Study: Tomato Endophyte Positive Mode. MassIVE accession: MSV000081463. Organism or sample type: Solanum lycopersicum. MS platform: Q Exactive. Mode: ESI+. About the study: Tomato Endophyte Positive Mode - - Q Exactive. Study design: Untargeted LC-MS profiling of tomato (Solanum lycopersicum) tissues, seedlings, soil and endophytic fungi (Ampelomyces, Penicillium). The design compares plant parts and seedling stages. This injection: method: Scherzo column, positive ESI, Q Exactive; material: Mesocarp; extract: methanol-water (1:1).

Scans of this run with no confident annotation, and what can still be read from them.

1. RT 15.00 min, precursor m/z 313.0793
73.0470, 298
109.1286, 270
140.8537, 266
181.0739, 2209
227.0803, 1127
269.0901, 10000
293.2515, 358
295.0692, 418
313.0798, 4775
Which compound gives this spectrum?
Likely Malonyltryptophan, O=C(O)CC(=O)NC(Cc1c[nH]c2ccccc12)C(=O)O or a close isomer (C14H14N2O5, [M+Na]+). Class: Carboxylic acids and derivatives. Estimated probability 0.79.
Ranked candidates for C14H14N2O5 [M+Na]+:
- Malonyltryptophan, O=C(O)CC(=O)NC(Cc1c[nH]c2ccccc12)C(=O)O (0.47)
- not listed (0.53)

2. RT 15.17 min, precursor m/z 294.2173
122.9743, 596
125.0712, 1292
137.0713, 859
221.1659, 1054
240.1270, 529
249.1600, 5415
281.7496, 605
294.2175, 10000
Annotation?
Tentative formulas, best first: C16H28N3O2+, score 0.59. Precursor loses C2H7N to 249.1600. Small ions: 137.0713 C7H9N2O+, 125.0712 C6H9N2O+.

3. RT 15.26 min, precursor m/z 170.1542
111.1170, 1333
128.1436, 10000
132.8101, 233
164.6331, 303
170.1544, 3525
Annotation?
Main product ions: 128.1436 C8H18N+, 111.1170 C8H15+. C10H20NO+; most likely C10H19NO as [M+H]+. No structure assigned. Estimated probability 0.92.

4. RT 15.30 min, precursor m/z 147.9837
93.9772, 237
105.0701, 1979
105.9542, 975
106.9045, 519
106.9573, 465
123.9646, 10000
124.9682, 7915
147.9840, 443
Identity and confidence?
Likely inorganic or metal-containing ion. Estimated probability 0.80.

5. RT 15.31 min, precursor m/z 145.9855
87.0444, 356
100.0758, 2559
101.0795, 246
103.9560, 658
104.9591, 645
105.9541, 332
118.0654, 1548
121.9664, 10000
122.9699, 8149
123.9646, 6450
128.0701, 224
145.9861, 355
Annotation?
Likely inorganic or metal-containing ion. Estimated probability 0.80.

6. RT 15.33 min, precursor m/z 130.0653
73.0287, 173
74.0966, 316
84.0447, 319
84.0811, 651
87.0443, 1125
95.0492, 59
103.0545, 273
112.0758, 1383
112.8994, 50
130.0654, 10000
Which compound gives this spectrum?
Ion formula C9H8N+; adduct and structure open. May be an in-source fragment.

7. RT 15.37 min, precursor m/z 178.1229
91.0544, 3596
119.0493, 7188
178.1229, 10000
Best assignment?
Ion formula C11H16NO+; adduct and structure open. Estimated probability 1.00.
Ranked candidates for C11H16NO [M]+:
- trimethyl(phenacyl)azanium, C[N+](C)(C)CC(=O)c1ccccc1 (0.28)
- (2-formylphenyl)methyl-trimethylazanium, C[N+](C)(C)Cc1ccccc1C=O (0.18)
- [(E)-2-(4-hydroxyphenyl)ethenyl]-trimethylazanium, C[N+](C)(C)C=Cc1ccc(O)cc1 (0.13)
- trimethyl-(4-methylbenzoyl)azanium, Cc1ccc(C(=O)[N+](C)(C)C)cc1 (0.05)
- not listed (0.36)

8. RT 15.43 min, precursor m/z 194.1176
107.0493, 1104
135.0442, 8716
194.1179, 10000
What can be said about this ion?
Ion formula C11H16NO2+; adduct and structure open. Estimated probability 0.99.

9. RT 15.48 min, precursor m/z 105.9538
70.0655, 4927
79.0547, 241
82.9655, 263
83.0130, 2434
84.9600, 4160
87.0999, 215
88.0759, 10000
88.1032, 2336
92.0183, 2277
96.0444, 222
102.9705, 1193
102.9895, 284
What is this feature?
Unknown.

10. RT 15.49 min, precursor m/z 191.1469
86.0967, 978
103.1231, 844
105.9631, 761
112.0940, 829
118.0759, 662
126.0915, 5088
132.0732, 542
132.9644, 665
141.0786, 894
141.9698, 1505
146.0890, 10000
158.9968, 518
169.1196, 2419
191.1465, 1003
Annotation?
Precursor loses C2H7N to 146.0890.

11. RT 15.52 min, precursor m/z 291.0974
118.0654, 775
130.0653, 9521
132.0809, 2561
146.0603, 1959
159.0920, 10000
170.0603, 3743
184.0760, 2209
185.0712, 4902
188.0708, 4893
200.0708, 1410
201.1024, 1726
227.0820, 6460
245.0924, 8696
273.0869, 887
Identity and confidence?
Tentatively Malonyltryptophan, O=C(O)CC(=O)NC(Cc1c[nH]c2ccccc12)C(=O)O (C14H14N2O5, [M+H]+). Class: Carboxylic acids and derivatives. Estimated probability 0.52.
Ranked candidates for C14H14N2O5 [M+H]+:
- Malonyltryptophan, O=C(O)CC(=O)NC(Cc1c[nH]c2ccccc12)C(=O)O (0.52)
- not listed (0.48)

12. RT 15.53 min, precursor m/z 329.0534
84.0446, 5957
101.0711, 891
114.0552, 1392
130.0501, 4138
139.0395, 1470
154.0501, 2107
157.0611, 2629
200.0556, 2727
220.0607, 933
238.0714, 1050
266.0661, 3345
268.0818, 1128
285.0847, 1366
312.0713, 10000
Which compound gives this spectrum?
Ion formula C14H14KN2O5+; adduct and structure open. Class: Carboxylic acids and derivatives. This ion alone may not settle the call. Estimated probability 0.94.

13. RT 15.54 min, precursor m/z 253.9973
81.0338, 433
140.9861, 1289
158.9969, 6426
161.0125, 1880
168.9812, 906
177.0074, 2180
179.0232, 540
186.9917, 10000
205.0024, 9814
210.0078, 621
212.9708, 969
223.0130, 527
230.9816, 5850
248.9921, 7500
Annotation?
Likely metal adduct ion. Estimated probability 0.85.

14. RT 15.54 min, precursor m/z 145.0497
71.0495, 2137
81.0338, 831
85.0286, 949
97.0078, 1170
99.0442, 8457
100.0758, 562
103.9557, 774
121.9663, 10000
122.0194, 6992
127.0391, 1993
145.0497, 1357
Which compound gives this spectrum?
Ion formula C6H9O4+; adduct and structure open. A better scan would help confirm this. Some main peaks are unassigned, so the spectrum may be mixed.

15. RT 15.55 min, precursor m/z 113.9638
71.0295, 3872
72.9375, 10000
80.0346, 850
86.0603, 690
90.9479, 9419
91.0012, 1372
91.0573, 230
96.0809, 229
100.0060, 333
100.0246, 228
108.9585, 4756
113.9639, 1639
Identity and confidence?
Likely iron adduct ion: FeC2H4NO+. Estimated probability 0.97.

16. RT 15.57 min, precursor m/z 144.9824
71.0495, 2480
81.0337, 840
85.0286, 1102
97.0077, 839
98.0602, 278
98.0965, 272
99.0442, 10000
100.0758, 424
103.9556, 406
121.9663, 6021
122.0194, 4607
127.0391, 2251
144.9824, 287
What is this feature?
Likely inorganic or metal-containing ion. A better scan would help confirm this. Estimated probability 0.78.

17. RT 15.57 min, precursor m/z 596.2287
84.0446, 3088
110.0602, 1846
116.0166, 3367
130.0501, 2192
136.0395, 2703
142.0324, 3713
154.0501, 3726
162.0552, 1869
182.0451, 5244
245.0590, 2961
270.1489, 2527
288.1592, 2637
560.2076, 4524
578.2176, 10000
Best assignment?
Tentative formulas, best first: C30H39NNaO8S+, score 0.22. Precursor loses H2O to 578.2176, 2 H2O to 560.2076. Small ions: 154.0501 C7H8NO3+, 130.0501 C5H8NO3+, 110.0602 C6H8NO+, 84.0446 C4H6NO+.

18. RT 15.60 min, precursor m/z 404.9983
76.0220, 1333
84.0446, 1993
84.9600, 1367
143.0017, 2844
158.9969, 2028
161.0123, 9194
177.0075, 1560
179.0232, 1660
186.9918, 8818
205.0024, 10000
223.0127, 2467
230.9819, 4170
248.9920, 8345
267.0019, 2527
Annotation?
Tentative formulas, best first: C11H9N4O11S+, score 0.21. Small ions: 84.0446 C4H6NO+.

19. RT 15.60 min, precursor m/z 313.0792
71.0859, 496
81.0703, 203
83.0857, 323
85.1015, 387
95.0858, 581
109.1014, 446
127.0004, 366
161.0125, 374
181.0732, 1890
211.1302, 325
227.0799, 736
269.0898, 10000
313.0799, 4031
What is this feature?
Likely Malonyltryptophan, O=C(O)CC(=O)NC(Cc1c[nH]c2ccccc12)C(=O)O or a close isomer (C14H14N2O5, [M+Na]+). Class: Carboxylic acids and derivatives. Estimated probability 0.77.
Ranked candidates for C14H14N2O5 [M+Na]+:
- Malonyltryptophan, O=C(O)CC(=O)NC(Cc1c[nH]c2ccccc12)C(=O)O (0.46)
- not listed (0.54)

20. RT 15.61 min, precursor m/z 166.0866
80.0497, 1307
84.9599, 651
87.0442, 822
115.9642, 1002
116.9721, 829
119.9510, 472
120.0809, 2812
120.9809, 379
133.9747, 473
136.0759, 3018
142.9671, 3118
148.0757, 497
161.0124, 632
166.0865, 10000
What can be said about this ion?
Ion formula C9H12NO2+; adduct and structure open. Estimated probability 0.91.

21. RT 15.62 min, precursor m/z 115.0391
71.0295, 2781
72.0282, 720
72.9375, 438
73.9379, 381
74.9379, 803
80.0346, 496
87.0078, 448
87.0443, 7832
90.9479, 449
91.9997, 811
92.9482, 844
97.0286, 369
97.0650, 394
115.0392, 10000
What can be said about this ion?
Main product ions: 97.0286 C5H5O2+, 87.0443 C4H7O2+, 87.0078 C3H3O3+. C5H7O3+; most likely C5H6O3 as [M+H]+. No structure assigned. Estimated probability 0.80.

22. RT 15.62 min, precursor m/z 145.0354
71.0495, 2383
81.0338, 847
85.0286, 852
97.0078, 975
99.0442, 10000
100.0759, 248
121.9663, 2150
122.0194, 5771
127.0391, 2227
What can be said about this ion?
Small ions: 99.0442 C5H7O2+, 85.0286 C4H5O2+, 71.0495 C4H7O+.

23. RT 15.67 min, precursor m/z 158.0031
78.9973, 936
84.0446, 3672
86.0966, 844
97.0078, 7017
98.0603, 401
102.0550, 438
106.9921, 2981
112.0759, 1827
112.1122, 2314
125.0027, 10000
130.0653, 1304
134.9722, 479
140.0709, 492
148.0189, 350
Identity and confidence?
Unknown.

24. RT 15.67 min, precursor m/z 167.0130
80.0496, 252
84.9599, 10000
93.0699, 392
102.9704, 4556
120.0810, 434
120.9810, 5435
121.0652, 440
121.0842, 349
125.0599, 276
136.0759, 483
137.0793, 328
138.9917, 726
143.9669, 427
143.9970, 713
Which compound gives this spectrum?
Likely inorganic or metal-containing ion. Estimated probability 0.80.

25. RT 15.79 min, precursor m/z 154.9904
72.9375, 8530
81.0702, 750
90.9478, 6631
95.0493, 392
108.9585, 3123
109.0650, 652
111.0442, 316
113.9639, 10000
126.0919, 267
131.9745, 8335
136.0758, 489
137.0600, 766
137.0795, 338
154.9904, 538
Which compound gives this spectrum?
Likely inorganic or metal-containing ion. Estimated probability 0.80.

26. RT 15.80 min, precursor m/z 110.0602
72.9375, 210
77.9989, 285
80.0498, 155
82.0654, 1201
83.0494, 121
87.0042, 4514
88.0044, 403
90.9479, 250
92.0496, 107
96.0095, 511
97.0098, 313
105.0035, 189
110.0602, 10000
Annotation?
Ion formula C6H8NO+; adduct and structure open. A better scan would help confirm this.

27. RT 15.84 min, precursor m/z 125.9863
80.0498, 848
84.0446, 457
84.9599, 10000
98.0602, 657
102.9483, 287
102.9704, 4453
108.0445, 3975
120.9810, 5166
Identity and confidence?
Likely calcium adduct ion: CaC3H4NO2+. Estimated probability 0.65.

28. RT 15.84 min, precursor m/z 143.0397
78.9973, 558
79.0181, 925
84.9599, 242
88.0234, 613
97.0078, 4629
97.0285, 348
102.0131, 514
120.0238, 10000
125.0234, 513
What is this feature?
No confident match or formula.

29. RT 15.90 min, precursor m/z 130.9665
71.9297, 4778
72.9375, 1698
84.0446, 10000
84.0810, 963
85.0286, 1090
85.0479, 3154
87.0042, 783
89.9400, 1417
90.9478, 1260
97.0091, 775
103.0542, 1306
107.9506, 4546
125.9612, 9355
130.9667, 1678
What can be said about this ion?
Likely iron adduct ion: FeC2H5NO2+. Estimated probability 0.97.

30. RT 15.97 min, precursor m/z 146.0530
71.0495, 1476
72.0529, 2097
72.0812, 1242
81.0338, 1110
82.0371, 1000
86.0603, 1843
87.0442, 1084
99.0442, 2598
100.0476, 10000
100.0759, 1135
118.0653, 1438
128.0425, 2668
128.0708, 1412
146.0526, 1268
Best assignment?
Ion formula C6H9O4+; adduct and structure open. The selected precursor is its M+1 isotope peak.

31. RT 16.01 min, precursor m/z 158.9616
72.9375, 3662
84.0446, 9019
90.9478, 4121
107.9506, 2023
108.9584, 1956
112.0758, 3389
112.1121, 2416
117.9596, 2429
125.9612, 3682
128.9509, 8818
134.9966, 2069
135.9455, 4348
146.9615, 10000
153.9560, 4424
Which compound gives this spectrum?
Likely inorganic or metal-containing ion. Estimated probability 0.80.
